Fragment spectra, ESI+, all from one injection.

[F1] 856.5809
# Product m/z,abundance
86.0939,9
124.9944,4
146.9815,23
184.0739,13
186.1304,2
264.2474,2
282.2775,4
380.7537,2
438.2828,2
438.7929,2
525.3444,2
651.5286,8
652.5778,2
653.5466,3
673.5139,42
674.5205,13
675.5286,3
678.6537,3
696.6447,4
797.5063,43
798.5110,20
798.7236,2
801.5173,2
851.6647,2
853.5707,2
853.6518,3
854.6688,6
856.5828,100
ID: Tentatively the lipid PC 40:6 (C48H84NO8P, [M+Na]+). Eluted at 12.3 min.
Peaks:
146.9815 = C2H5NaO4P+
282.2775 = C18H36NO+
674.5205 = C39H74NNaO4P+
696.6447 = C47H84O3+•
797.5063 = C45H75NaO8P+ (C3H9N lost)
856.5828 = C48H84NNaO8P+ precursor

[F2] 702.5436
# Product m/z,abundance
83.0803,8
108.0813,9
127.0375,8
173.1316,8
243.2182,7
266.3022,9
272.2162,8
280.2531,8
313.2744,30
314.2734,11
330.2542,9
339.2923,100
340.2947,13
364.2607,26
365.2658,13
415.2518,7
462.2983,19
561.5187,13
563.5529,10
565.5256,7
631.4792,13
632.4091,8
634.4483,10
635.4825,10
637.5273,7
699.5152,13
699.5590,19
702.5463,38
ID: Ion C39H77NO7P+, likely [M+H]+ of C39H76NO7P; structure open. Eluted at 13.8 min.
Peaks:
108.0813 = C7H10N+
173.1316 = C13H17+
313.2744 = C19H37O3+
339.2923 = C24H37N+•
365.2658 = C22H37O4+
462.2983 = C23H45NO6P+
635.4825 = C38H68O5P+ (CH9NO2 lost)
702.5463 = C39H77NO7P+ precursor

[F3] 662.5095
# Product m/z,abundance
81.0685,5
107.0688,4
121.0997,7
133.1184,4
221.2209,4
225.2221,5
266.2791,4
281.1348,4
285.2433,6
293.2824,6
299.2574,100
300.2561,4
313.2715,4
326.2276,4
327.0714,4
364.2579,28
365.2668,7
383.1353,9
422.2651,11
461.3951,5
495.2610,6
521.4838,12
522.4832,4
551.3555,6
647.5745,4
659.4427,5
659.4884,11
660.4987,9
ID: Likely the lipid PE O-31:1 (C36H72NO7P, [M+H]+). Eluted at 11.4 min.
Peaks:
225.2221 = C15H29O+
285.2433 = C17H33O3+
293.2824 = C20H37O+
299.2574 = C18H35O3+
313.2715 = C19H37O3+
364.2579 = C22H36O4+•
422.2651 = C20H41NO6P+

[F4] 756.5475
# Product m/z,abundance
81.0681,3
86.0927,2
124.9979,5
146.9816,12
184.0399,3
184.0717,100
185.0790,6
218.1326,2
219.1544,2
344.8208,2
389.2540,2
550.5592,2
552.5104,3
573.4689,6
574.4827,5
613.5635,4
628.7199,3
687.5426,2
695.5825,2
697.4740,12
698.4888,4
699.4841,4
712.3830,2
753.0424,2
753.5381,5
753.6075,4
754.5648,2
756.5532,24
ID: Ion formula C42H79NO8P+; adduct and structure open. Class: Glycerophospholipids. A better scan would help confirm this. Eluted at 14.4 min.
Peaks:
184.0717 = C9H12O4+•
574.4827 = C36H64NO4+
756.5532 = C42H79NO8P+ precursor

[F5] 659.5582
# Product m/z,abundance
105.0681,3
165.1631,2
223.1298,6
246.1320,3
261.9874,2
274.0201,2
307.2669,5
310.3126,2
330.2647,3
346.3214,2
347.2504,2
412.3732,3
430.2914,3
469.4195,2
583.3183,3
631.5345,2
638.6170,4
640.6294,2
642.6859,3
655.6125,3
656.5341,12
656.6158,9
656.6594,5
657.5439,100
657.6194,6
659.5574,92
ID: Likely inorganic or metal-containing ion. Eluted at 13.6 min.

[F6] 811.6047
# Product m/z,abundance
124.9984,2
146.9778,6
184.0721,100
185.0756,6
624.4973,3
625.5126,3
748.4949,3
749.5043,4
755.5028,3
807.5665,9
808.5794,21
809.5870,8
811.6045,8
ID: Likely the lipid PC 38:4 (C46H84NO8P, [M+H]+). What was isolated is the M+1 isotope of that ion. Eluted at 12.0 min.

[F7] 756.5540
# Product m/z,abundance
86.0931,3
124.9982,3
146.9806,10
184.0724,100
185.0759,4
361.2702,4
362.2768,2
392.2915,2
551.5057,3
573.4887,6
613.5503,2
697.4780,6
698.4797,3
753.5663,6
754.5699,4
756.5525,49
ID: Ion C42H79NO8P+, likely [M+H]+ of C42H78NO8P; structure open. Eluted at 12.8 min.
Peaks:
184.0724 = C5H15NO4P+
573.4887 = C37H65O4+
697.4780 = C39H70O8P+ (C3H9N lost)
756.5525 = C42H79NO8P+ precursor

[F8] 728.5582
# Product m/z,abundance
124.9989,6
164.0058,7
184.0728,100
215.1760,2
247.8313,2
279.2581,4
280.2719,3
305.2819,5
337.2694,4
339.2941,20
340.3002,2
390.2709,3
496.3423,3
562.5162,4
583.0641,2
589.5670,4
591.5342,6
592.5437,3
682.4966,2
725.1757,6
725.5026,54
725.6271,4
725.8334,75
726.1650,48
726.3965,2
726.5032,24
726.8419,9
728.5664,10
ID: Best ion formula, uncertain: C41H79NO7P+. Much of the strong signal is not assigned to this ion. Eluted at 13.4 min.

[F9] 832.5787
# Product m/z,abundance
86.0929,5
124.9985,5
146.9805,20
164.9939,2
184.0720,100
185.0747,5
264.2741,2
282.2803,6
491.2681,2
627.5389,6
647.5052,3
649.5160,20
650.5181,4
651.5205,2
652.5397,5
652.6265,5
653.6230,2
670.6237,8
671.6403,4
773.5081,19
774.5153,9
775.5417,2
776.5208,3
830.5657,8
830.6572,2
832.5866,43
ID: Best ion formula, uncertain: C46H84NNaO8P+. Eluted at 12.2 min.
Peaks:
146.9805 = C2H5NaO4P+
282.2803 = C18H36NO+
652.6265 = C41H82NO4+
773.5081 = C43H75NaO8P+ (C3H9N lost)
832.5866 = C46H84NNaO8P+ precursor

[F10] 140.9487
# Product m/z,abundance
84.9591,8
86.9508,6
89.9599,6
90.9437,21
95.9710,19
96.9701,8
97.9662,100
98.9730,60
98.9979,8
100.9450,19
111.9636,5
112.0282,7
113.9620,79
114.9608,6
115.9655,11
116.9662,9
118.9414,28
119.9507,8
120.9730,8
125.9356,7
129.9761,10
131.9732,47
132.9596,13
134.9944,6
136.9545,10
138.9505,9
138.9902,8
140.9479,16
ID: Likely inorganic or metal-containing ion. Eluted at 15.0 min.

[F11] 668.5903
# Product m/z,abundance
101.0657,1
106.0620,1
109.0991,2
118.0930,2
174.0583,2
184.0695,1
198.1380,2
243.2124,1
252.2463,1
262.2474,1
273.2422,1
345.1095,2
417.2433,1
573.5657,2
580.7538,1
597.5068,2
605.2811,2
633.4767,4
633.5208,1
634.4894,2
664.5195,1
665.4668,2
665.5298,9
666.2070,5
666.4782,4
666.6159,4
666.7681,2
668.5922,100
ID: Best ion formula, uncertain: C42H79NNaO3+. This ion alone may not settle the call. Eluted at 14.5 min.

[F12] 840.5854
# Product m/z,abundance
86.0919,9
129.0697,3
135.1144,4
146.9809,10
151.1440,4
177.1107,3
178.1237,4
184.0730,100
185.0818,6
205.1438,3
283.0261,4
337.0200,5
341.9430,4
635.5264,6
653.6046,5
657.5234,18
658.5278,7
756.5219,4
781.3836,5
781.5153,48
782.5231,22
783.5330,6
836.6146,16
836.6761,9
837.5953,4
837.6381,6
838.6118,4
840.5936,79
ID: Best ion formula, uncertain: C48H84NNaO7P+. Eluted at 11.7 min.
Peaks:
146.9809 = C2H5NaO4P+
185.0818 = C9H13O4+
781.5153 = C45H75NaO7P+ (C3H9N lost)
782.5231 = C45H76NaO7P+•
783.5330 = C45H77NaO7P+ (C3H7N lost)
840.5936 = C48H84NNaO7P+ precursor

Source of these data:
Organism or sample type: Mus musculus
Mass spectrometer: maXis
Run details: method: reverse phase C18, ESI positive, maXis Impact HD; extract: ethanol-water (9:1); treatment: high-fat diet; genotype: Iga knockout; time: 11 months; antibiotics: none; strain: C57Bl/6; health: NASH, HCC, no IgA; material: feces
Study: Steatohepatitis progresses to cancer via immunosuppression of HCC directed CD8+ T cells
